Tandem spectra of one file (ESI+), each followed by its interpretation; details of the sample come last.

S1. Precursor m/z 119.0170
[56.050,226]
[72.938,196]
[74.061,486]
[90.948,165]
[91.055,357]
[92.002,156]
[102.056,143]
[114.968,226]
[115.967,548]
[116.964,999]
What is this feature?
Unknown. RT 7 s.

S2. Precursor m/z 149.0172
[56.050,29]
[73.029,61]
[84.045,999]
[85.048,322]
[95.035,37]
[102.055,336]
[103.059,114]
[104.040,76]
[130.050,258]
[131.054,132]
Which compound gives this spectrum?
Unknown. RT 8 s.

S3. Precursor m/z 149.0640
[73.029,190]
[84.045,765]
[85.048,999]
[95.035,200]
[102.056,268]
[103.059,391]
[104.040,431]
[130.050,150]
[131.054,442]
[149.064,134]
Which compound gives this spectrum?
Neutral losses: H2O to 131.054, CH2O2 to 103.059, CH2O2 + H2O to 85.048. Ion formula C5H10NO4+; adduct and structure open. What was isolated is the M+1 isotope of that ion. RT 8 s.

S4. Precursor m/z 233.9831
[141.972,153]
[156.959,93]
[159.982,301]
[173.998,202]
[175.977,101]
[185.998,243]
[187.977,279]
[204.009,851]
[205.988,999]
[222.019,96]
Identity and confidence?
Likely inorganic or metal-containing ion. Confidence 0.80. RT 8 s.

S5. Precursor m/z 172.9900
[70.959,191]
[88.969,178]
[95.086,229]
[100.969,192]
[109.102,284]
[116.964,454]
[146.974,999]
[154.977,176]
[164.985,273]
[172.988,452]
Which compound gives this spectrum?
Likely iron adduct ion: FeC5H9O3+. Confidence 0.94. RT 9 s.

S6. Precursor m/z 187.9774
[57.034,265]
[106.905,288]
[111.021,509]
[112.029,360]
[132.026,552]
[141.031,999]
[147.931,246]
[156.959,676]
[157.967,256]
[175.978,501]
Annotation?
Neutral losses: CH2O to 157.967. RT 9 s.

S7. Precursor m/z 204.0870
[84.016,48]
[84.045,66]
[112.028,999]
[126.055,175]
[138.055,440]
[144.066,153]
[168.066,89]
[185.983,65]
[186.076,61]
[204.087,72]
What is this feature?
Neutral losses: C2H4O2 to 144.066. Fragments: 138.055 C7H8NO2+, 126.055 C6H8NO2+. Ion formula C8H14NO5+; adduct and structure open. Much of the strong signal is not assigned to this ion. RT 9 s.

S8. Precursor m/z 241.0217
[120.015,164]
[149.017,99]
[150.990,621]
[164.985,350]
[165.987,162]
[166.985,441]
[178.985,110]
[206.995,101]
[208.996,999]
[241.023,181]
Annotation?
Neutral losses: CH4O to 208.996. RT 9 s.

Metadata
Species: Mus musculus
Mass spectrometer: Q-Exactive
Study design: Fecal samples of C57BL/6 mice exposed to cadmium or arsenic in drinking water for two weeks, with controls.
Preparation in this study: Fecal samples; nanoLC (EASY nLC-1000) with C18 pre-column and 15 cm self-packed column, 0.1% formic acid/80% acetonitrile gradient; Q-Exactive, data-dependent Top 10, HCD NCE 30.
Strain: C57BL/6
Material: feces
Method: nanoLC Q-Exactive positive DDA
Time: 2 weeks exposure
Medium: drinking water
Project: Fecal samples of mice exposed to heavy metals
